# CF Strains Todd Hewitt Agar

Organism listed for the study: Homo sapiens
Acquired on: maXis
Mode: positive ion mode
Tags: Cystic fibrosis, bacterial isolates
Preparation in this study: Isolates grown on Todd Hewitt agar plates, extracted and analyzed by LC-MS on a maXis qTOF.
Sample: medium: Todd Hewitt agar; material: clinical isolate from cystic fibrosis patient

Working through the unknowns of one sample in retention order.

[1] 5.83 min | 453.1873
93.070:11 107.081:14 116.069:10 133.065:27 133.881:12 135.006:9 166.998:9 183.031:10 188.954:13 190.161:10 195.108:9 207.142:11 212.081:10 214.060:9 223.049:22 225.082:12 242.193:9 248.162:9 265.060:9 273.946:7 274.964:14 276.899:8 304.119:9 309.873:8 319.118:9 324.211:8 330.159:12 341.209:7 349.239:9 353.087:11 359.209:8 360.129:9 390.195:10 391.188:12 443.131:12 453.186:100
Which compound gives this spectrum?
Ion formula probably C24H30NaO7+. Another ion of the same compound would help confirm this.

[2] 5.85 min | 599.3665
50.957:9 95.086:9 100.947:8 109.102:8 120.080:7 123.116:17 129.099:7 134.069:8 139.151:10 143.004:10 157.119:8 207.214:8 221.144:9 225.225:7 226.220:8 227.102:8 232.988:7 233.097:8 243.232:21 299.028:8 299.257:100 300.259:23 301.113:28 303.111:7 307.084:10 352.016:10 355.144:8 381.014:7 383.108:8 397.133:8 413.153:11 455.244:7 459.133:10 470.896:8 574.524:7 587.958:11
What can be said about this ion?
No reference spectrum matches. Formula: undetermined. Fragments with one fitting formula: 123.116 C9H15+, 120.080 C8H10N+, 95.086 C7H11+.

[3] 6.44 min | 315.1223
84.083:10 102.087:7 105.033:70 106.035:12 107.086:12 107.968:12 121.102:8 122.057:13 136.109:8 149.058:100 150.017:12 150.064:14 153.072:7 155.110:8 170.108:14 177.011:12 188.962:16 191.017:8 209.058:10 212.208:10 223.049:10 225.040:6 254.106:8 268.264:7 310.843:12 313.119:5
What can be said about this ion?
Tentatively Diethylene glycol dibenzoate, O=C(OCCOCCOC(=O)c1ccccc1)c1ccccc1 (C18H18O5, [M+H]+).
Chance of each structure for C18H18O5 [M+H]+: Diethylene glycol dibenzoate, O=C(OCCOCCOC(=O)c1ccccc1)c1ccccc1, p=0.63; 2-[2-(2-benzoyloxyethoxy)ethyl]benzoic acid, O=C(OCCOCCc1ccccc1C(=O)O)c1ccccc1, p=0.05; something else, p=0.32
Peaks: 105.033: C7H5O+; 107.086: C8H11+; 121.102: C9H13+; 149.058: C9H9O2+; 209.058: C14H9O2+

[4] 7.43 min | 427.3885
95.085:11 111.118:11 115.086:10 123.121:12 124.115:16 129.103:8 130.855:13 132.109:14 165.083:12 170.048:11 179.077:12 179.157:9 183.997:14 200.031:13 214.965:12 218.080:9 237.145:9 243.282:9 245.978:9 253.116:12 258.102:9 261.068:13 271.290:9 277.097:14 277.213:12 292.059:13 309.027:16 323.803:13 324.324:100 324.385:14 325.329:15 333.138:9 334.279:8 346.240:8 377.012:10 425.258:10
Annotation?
Ion formula probably C25H51N2O3+. Much of the strong signal is not assigned to this ion.

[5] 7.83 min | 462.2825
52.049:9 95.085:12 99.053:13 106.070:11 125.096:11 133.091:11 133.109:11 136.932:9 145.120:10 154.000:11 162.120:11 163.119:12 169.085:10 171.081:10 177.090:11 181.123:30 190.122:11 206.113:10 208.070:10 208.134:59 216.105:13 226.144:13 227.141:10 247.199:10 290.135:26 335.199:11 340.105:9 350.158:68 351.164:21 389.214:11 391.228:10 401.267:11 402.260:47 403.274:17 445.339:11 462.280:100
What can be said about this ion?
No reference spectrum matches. Formula: undetermined. Mass differences fit C2H4O2 to 402.260. Fragments with one fitting formula: 95.085 C7H11+.

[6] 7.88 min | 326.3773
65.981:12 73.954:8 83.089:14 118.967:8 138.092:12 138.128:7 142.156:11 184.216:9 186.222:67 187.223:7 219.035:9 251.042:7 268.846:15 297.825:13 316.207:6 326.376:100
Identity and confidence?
Tentatively Didecyl-dimethylammonium, CCCCCCCCCC[N+](C)(C)CCCCCCCCCC or a related isomer (C22H48N, [M]+).

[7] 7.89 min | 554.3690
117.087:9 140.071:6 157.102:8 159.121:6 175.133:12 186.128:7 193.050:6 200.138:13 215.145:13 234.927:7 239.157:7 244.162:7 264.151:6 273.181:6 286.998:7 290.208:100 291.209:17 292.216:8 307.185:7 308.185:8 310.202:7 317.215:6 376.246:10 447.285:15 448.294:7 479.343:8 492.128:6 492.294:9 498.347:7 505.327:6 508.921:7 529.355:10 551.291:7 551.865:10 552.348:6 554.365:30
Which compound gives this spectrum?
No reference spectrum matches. Formula: undetermined. Fragments with one fitting formula: 157.102 C12H13+, 140.071 C7H10NO2+.

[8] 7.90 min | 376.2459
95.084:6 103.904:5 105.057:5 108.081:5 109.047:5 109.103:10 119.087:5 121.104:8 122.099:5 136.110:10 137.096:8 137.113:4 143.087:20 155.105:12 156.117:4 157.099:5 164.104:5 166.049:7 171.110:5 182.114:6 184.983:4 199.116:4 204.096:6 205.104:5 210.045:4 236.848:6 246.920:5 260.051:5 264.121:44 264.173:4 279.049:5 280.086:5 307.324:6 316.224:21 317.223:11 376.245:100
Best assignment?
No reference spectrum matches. Formula: undetermined. Mass differences fit C2H4O2 to 316.224. Fragments with one fitting formula: 108.081 C7H10N+.

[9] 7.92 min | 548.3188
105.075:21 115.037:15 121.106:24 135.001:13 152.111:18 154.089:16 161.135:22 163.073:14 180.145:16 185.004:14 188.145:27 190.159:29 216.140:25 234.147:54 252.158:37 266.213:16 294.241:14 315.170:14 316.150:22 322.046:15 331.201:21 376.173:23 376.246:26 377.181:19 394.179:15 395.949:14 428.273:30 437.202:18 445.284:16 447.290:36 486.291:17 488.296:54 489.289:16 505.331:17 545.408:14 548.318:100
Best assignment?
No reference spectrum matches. Formula: undetermined. Mass differences fit C2H4O2 to 488.296.

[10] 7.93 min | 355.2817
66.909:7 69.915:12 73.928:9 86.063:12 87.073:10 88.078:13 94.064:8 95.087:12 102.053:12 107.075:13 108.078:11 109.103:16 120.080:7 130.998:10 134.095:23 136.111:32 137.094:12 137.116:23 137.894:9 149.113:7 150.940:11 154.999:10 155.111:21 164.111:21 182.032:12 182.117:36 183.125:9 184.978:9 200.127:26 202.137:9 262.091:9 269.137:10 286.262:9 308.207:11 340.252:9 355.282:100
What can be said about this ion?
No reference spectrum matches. Formula: undetermined. Fragments with one fitting formula: 120.080 C8H10N+. Commonly read as 120.080 (phenylalanine immonium), though other structures fit.

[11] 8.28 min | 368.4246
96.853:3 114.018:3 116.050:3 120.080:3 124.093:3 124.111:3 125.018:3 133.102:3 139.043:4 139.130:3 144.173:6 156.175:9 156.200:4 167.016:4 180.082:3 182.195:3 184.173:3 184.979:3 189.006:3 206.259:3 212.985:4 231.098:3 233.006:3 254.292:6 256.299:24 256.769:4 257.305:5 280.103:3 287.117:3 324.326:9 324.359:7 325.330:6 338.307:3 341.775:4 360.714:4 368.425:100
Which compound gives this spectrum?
Likely formula C25H54N ([M]+, ion C25H54N+).

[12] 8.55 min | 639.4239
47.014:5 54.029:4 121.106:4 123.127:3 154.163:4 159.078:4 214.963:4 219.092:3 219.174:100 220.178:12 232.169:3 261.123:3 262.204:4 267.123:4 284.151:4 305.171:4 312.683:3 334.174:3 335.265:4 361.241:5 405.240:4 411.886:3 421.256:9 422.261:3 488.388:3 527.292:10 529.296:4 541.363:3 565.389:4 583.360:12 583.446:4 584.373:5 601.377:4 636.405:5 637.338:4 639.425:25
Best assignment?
Ion formula probably C39H59O7+. Another ion of the same compound would help confirm this.
Peaks: 47.014: CH3O2+; 219.174: C15H23O+; 421.256: C24H37O6+; 583.360: C35H51O7+ (C4H8 lost); 639.425: precursor

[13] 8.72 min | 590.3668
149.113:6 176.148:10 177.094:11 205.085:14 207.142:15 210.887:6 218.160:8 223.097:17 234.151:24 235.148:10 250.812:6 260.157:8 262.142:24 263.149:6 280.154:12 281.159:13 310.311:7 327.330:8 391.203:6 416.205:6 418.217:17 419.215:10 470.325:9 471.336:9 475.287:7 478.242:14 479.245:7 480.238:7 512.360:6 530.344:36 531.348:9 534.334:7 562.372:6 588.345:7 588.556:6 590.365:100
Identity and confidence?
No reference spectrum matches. Formula: undetermined. Mass differences fit CO to 562.372, C2H4O2 to 530.344.

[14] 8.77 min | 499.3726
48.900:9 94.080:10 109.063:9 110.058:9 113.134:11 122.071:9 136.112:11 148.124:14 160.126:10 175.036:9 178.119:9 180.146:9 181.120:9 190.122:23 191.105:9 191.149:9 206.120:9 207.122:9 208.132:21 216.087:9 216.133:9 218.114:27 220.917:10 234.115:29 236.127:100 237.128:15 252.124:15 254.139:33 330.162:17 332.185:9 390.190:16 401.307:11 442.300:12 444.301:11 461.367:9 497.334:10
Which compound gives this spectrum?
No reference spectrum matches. Tentative formulas, best first: C27H51N2O6+ 0.09. Fragments with one fitting formula: 136.112 C9H14N+.

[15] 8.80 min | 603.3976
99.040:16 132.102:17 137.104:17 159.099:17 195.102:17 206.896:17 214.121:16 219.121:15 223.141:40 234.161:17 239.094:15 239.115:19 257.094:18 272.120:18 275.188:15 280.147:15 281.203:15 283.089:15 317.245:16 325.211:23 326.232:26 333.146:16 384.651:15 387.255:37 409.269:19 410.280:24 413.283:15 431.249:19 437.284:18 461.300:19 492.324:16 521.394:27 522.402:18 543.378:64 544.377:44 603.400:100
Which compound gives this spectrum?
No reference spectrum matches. Formula: undetermined. Mass differences fit C2H4O2 to 543.378.

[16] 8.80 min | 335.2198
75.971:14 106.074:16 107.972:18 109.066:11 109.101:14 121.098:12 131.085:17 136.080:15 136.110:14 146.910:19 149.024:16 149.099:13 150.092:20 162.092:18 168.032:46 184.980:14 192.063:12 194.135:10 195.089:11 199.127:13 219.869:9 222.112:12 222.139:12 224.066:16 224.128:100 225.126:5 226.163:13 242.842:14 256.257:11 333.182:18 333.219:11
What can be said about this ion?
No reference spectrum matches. Formula: undetermined. Fragments with one fitting formula: 131.085 C10H11+, 109.101 C8H13+, 109.066 C7H9O+.
